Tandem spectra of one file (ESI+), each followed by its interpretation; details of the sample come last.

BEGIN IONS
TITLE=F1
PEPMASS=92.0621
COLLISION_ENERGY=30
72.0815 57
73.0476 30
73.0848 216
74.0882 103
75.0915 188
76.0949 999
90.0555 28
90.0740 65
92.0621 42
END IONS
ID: No confident formula. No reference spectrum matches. RT 615 s.

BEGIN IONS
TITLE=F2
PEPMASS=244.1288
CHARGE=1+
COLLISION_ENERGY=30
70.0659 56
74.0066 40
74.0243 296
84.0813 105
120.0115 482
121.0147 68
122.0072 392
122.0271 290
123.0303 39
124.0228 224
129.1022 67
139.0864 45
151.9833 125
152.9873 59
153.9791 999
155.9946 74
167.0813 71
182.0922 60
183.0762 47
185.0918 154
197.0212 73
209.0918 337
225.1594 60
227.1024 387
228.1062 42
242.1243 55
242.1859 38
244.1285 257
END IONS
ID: Tentative composition C10H18N3O4+. A better scan would help confirm this. Some main peaks are unassigned, so the spectrum may be mixed. The spectrum may be mixed. RT 615 s.

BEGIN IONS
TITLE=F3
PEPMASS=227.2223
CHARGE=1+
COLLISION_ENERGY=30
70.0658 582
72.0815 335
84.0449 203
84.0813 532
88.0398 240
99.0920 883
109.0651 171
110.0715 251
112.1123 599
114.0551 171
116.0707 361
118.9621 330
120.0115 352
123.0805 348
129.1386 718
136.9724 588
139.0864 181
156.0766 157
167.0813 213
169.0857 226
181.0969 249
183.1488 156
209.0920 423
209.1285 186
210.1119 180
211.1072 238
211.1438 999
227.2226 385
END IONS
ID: By mass alone: 129.1386 C7H17N2+, 112.1123 C7H14N+, 99.0920 C5H11N2+, 84.0813 C5H10N+, 72.0815 C4H10N+, 70.0658 C4H8N+. No confident formula. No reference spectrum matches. The spectrum may be mixed. RT 616 s.

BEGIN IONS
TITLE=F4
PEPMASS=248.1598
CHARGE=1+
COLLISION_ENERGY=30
60.0564 97
70.0294 88 C3H4NO+
70.0659 553 C4H8N+
72.0815 594 C4H10N+
74.0608 234 C3H8NO+
84.0450 190 C4H6NO+
84.0813 999 C5H10N+
88.0397 125 C3H6NO2+
100.1035 510
114.0663 90 C4H8N3O+
115.0868 213 C5H11N2O+
116.0707 409 C5H10NO2+
117.1299 363
129.1023 655 C6H13N2O+
130.0499 106 C5H8NO3+
130.0862 318 C6H12NO2+
146.0270 143
147.1127 569 C6H15N2O2+
159.0763 213 C6H11N2O3+ (loss of C4H11NO)
175.1190 206
185.0919 139 C8H13N2O3+ (loss of C2H9NO)
186.0217 553
230.1489 94
230.1771 89
231.1349 91 C10H19N2O4+ (loss of NH3)
231.1490 141
246.1556 252
248.1611 469
END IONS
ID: Tentative composition C10H22N3O4+. The call may need more than this one scan. Confidence 0.54. RT 616 s.

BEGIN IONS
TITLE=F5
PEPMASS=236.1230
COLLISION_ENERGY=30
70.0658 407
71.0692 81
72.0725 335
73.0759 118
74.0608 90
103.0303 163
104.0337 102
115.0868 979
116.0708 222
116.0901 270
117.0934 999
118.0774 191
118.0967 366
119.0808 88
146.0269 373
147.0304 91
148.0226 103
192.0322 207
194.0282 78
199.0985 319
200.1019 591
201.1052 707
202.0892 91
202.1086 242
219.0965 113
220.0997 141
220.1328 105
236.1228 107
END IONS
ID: Mass differences fit NH3 to 219.0965, 2 H2O to 200.1019. By mass alone: 116.0708 C5H10NO2+, 115.0868 C5H11N2O+, 104.0337 C3H6NO3+, 74.0608 C3H8NO+, 70.0658 C4H8N+. No confident formula. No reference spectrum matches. RT 617 s.

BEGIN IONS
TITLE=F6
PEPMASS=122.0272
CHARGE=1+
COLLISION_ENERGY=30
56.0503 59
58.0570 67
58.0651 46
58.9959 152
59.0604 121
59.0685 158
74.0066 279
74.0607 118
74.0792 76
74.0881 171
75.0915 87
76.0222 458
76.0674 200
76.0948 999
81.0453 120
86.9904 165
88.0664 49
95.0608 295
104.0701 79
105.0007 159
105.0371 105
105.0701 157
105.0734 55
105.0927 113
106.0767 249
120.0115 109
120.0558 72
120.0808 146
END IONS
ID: The ion is C3H8NO2S+. Possibly formed in the source. Some main peaks are unassigned, so the spectrum may be mixed. The spectrum may be mixed. RT 617 s.

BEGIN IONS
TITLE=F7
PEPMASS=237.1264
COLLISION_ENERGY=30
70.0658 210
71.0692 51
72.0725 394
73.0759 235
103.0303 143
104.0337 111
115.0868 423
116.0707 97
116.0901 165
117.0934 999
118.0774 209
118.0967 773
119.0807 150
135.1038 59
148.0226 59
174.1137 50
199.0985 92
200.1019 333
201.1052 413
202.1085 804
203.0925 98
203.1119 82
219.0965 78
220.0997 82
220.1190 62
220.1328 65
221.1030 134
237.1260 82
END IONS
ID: Mass differences fit 2 H2O to 201.1052. By mass alone: 116.0707 C5H10NO2+, 115.0868 C5H11N2O+, 73.0759 C3H9N2+, 70.0658 C4H8N+. No confident formula. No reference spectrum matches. RT 617 s.

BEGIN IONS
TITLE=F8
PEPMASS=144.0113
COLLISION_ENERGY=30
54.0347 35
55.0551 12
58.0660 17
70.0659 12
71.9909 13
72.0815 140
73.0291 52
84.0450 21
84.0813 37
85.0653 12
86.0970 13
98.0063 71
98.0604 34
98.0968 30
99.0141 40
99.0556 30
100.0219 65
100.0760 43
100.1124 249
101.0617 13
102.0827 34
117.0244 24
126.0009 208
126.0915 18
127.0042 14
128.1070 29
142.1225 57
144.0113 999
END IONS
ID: Tentative composition C5H6NO2S+. RT 617 s.

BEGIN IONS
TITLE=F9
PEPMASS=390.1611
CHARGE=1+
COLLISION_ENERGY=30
70.0658 170 C4H8N+
83.0609 168 C4H7N2+
84.0449 542 C4H6NO+
84.0813 501 C5H10N+
101.0600 287 C5H9O2+
101.0712 342 C4H9N2O+
102.0553 636 C4H8NO2+
129.0658 384 C5H9N2O2+
129.1022 464 C6H13N2O+
130.0498 546 C5H8NO3+
130.0862 266 C6H12NO2+
147.0762 662 C5H11N2O3+
147.1126 316 C6H15N2O2+
149.0231 194 C8H5O3+
181.0605 391 C8H9N2O3+
198.0870 185 C8H12N3O3+
199.0711 222 C8H11N2O4+
209.0554 277 C9H9N2O4+
226.0818 999 C9H12N3O4+
227.0659 675 C9H11N2O5+
244.0924 683 C9H14N3O5+
245.0768 206 C9H13N2O6+
262.1029 305 C9H16N3O6+
310.1023 227
327.1297 207 C13H19N4O6+ (loss of CH5NO2)
355.1240 312 C14H19N4O7+ (loss of H2O + NH3)
372.1509 714 C14H22N5O7+ (loss of H2O)
373.1723 247
END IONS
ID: [M+H]+ of C14H23N5O8; a weak lead is Gln-Asp-Gln, NC(=O)CCC(N)C(=O)NC(CC(=O)O)C(=O)NC(CCC(N)=O)C(=O)O or something close to it. Confidence 0.52. RT 618 s.
Chance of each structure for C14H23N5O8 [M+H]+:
0.15 Gln-Asp-Gln, NC(=O)CCC(N)C(=O)NC(CC(=O)O)C(=O)NC(CCC(N)=O)C(=O)O
0.85 something else

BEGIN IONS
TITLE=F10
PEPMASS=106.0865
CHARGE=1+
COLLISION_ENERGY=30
57.0254 29
58.0287 53 C2H4NO+ (loss of C2H8O)
58.0660 73 C3H8N+ (loss of CH4O2)
58.9958 40
59.0604 28
60.0452 84 C2H6NO+ (loss of C2H6O)
60.0727 155
61.0760 68
70.0658 638 C4H8N+ (loss of 2 H2O)
71.0692 35
75.0358 49
76.0391 72 C2H6NO2+ (loss of C2H6)
79.0548 22
86.0605 42
87.0445 44
88.0398 23
88.0761 979 C4H10NO+ (loss of H2O)
89.0424 25
89.0512 21
89.0795 45
90.0546 26
104.0338 23
104.0708 28
106.0865 999 C4H12NO2+ precursor
END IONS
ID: Likely Diethanolamine, OCCNCCO (C4H11NO2, [M+H]+). Likely class: Organonitrogen compounds. Confidence 0.87. RT 618 s.
Chance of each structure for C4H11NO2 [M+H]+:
0.87 Diethanolamine, OCCNCCO
0.13 something else

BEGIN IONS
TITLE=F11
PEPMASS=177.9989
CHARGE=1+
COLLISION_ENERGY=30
70.0659 82 C4H8N+
78.9676 180 CH3S2+ (loss of C4H5NO2)
86.0064 87 C3H4NS+ (loss of C2H4O2S)
86.0605 44 C4H8NO+ (loss of COS2)
87.0097 73
105.0007 62 C3H5O2S+ (loss of C2H3NS)
113.0473 96
113.0712 67
114.0009 73 C4H4NOS+ (loss of CH4OS)
129.9957 631 C4H4NO2S+ (loss of CH4S)
130.9991 54
131.0266 63
131.9936 999 C4H6NS2+ (loss of CH2O2)
133.0146 62
133.0421 61
133.9904 77
144.0113 85 C5H6NO2S+ (loss of H2S)
145.0190 409
158.0816 94
159.0762 175
159.0938 87
160.0061 95
160.0753 418
160.0972 580
176.0010 211
176.0478 59
176.1184 44
177.9988 683 C5H8NO2S2+ precursor
END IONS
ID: Tentative composition C5H8NO2S2+. Confidence 0.79. RT 619 s.

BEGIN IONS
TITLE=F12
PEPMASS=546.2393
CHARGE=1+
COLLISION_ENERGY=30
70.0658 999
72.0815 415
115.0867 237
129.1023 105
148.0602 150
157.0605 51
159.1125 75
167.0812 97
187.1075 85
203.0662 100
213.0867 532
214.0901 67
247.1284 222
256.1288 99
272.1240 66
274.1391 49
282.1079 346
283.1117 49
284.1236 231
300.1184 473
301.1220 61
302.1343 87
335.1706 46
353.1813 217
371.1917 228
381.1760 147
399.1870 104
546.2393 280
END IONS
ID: By mass alone: 157.0605 C6H9N2O3+, 129.1023 C6H13N2O+, 115.0867 C5H11N2O+, 72.0815 C4H10N+, 70.0658 C4H8N+. Ranked ion formulas (unconfirmed): C22H36N5O11+, score 0.24. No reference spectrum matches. RT 620 s.

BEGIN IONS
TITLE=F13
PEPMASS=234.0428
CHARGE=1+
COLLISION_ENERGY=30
60.0452 196 C2H6NO+
70.0659 175 C4H8N+
72.0815 64 C4H10N+
74.0243 54 C2H4NO2+
77.0707 258
84.0448 39
84.0813 170 C5H10N+
88.0398 103 C3H6NO2+
100.0219 72 C4H6NS+
103.0302 35
106.0501 40 C3H8NO3+
115.0867 323
116.0708 151 C5H10NO2+
117.0935 86
129.1022 94
130.0499 76 C5H8NO3+
130.0862 75 C6H12NO2+
146.0269 999 C5H8NO2S+ (loss of C3H4O3)
147.0304 54
148.0603 241 C5H10NO4+ (loss of C3H2OS)
152.9911 97
174.0759 38
192.0322 627 C6H10NO4S+ (loss of C2H2O)
193.0359 48
197.0919 44
199.0985 227
217.0816 37
218.0930 46
END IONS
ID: Ion C8H12NO5S+, likely [M+H]+ of C8H11NO5S; structure open. Likely class: Carboxylic acids and derivatives. Confidence 0.89. RT 621 s.
Chance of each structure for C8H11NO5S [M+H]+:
0.19 3-acetyl-2-methyl-1,3-thiazolidine-2,4-dicarboxylic acid, CC(=O)N1C(C(=O)O)CSC1(C)C(=O)O
0.03 2-acetamido-3-[(E)-2-carboxyethenyl]sulfanylpropanoic acid, CC(=O)NC(CSC=CC(=O)O)C(=O)O
0.78 something else

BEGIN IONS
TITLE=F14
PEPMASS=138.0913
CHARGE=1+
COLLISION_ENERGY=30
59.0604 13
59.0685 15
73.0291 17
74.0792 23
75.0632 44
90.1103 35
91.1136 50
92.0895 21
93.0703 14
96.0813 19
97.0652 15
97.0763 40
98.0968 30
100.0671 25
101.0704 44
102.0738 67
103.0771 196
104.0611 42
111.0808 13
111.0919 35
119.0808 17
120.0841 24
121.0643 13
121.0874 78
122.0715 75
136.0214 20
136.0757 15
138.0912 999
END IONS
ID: Ion C8H12NO+, likely [M+H]+ of C8H11NO; structure open. RT 623 s.

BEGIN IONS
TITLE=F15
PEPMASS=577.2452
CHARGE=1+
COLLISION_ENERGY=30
70.0658 82 C4H8N+
72.0815 999 C4H10N+
84.0448 72 C4H6NO+
102.0553 48 C4H8NO2+
129.0659 46 C5H9N2O2+
129.1022 73 C6H13N2O+
130.0499 101 C5H8NO3+
133.0608 44 C4H9N2O3+
147.0763 261 C5H11N2O3+
187.1074 90 C8H15N2O3+
189.0868 55 C7H13N2O4+
199.0712 49 C8H11N2O4+
201.1233 60 C9H17N2O3+
203.0661 97 C7H11N2O5+
217.0815 213 C8H13N2O5+
223.0715 50 C10H11N2O4+
227.0655 90
229.1180 111 C10H17N2O4+
240.0975 68 C10H14N3O4+
241.0815 200 C10H13N2O5+
244.0924 104 C9H14N3O5+
256.1287 73 C11H18N3O4+
258.1082 272 C10H16N3O5+
258.1445 48 C11H20N3O4+
284.1236 150 C12H18N3O5+
314.0972 44
316.1490 57
332.1081 65
END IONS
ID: Ion C22H37N6O12+, likely [M+H]+ of C22H36N6O12; structure open. A better scan would help confirm this. Confidence 0.85. RT 623 s.

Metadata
Species: Mus musculus gut microbiota
Instrument: Thermo Q Exactive Orbitrap
Sample: dose: 4 g/L; material: culture medium of fecal microbiota; method: HILIC positive mode; treatment: 13C-inulin; time: 24 h; chromatography: HILIC; SeQuant ZIC-HILIC (150 x 2.1mm, 5um)
Dataset: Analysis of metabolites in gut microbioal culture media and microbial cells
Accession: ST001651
